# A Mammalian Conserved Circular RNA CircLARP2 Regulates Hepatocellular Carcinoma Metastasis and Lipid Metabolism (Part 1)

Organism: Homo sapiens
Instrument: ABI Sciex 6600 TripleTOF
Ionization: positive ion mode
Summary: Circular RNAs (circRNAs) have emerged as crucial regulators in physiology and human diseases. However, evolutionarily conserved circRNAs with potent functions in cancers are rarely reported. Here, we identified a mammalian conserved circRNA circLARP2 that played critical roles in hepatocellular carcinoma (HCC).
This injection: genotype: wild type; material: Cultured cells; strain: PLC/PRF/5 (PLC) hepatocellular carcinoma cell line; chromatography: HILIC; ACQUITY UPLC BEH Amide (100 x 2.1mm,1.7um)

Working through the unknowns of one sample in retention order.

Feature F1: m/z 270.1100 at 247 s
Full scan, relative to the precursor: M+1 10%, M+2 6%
Top: 85.029 [C4H5O2+]
High: 100.110
Mid: 138.060 144.091 161.082 [C7H13O4+] 173.081 [C8H13O4+ (loss of C3H8KN)]
Which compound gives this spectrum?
Tentatively the lipid CAR 4:0 (C11H21NO4, [M+K]+). This ion alone may not settle the call.

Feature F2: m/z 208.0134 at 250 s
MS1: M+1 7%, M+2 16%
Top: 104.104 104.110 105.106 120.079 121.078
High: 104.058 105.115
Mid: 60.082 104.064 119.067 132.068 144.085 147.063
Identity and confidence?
No formula scored well. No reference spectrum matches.

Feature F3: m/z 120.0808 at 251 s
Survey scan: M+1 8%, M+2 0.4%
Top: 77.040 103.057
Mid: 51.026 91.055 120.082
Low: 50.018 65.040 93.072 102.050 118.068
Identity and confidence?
The ion is C8H10N+. A better scan would help confirm this. Some main peaks are unassigned, so the spectrum may be mixed.

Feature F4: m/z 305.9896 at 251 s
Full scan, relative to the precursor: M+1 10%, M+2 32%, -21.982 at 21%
Top: 208.014 [C7H8NNaO3P+ (loss of H3PO4)]
Mid: 187.893 207.969 207.983
Which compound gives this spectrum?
Best ion formula, uncertain: C7H11NNaO7P2+.
Chance of each structure for C7H11NO7P2 [M+Na]+: 34% Risedronate, O=P(O)(O)C(O)(Cc1cccnc1)P(=O)(O)O; 66% none of these

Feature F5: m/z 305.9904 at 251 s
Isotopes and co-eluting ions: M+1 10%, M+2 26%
Top: 208.013 [C7H8NNaO3P+ (loss of H3PO4)]
Low: 136.934 187.889 207.977
Annotation?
C7H11NNaO7P2+; most likely C7H11NO7P2 as [M+Na]+. No structure assigned. A better scan would help confirm this.
Chance of each structure for C7H11NO7P2 [M+Na]+: 23% Risedronate, O=P(O)(O)C(O)(Cc1cccnc1)P(=O)(O)O; 10% (1-phosphonooxy-2-pyridin-3-ylethyl)phosphonic acid, O=P(O)(O)OC(Cc1cccnc1)P(=O)(O)O; 3% O=P(O)(O)OC(Cc1ccccn1)P(=O)(O)O (in silico); 64% none of these

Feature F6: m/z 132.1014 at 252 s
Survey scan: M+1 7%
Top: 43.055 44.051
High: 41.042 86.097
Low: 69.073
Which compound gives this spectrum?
The ion is C6H14NO2+. A better scan would help confirm this. Some main peaks are unassigned, so the spectrum may be mixed.

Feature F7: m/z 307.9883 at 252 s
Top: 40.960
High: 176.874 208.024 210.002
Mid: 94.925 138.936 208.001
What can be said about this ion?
Reads as inorganic or metal-containing ion.

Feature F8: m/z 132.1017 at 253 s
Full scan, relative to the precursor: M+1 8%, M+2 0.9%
Top: 41.040 [C3H5+ (loss of C3H9NO2)] 43.055 [C3H7+ (loss of C3H7NO2)] 44.051
High: 86.099
Low: 69.076
What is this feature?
The ion is C6H14NO2+. Class: Carboxylic acids and derivatives. A better scan would help confirm this.
